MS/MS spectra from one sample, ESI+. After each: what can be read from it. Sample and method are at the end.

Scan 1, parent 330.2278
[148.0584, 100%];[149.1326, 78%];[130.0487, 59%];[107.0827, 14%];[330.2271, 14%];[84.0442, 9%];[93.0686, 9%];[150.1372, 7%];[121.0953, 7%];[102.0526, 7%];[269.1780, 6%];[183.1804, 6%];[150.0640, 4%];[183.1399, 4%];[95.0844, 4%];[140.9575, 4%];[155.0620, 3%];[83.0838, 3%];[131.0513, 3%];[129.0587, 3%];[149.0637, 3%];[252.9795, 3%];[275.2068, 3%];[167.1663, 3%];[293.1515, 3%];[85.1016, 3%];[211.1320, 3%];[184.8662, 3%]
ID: The ion is C17H32NO5+. Class: Carboxylic acids and derivatives. (p = 1.00). RT 5.2 min.

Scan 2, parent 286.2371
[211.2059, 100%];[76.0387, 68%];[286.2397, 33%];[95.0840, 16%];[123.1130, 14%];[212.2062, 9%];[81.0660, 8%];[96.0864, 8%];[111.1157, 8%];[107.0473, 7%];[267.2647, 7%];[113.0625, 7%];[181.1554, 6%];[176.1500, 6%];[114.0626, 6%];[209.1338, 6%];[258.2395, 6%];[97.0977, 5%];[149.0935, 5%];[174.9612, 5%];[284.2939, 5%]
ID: Ion formula probably C16H32NO3+. The call may need more than this one scan. RT 6.1 min.

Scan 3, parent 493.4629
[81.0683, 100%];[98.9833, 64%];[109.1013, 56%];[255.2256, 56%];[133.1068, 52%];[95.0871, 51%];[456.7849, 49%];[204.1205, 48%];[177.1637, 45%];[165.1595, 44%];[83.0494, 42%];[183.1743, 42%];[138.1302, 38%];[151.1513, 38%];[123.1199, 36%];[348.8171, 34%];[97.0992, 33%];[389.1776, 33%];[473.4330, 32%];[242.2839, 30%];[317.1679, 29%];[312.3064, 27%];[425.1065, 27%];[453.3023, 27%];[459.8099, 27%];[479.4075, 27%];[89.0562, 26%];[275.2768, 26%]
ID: Fragments with one fitting formula: 109.1013 C8H13+, 83.0494 C5H7O+. RT 8.6 min.

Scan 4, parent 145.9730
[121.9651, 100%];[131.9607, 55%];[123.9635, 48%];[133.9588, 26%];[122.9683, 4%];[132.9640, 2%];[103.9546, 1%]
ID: Likely inorganic or metal-containing ion. (p = 0.80). RT 10.5 min.

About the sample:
Species: Homo sapiens
Mass spectrometer: maXis impact HD
Study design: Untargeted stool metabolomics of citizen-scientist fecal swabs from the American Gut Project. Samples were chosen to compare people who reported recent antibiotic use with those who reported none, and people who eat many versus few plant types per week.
Material: stool (fecal swab)
Method: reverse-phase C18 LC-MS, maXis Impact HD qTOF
Extract: 90% ethanol-water
Dataset: American Gut Phase 1 - Metabolomics
Accession: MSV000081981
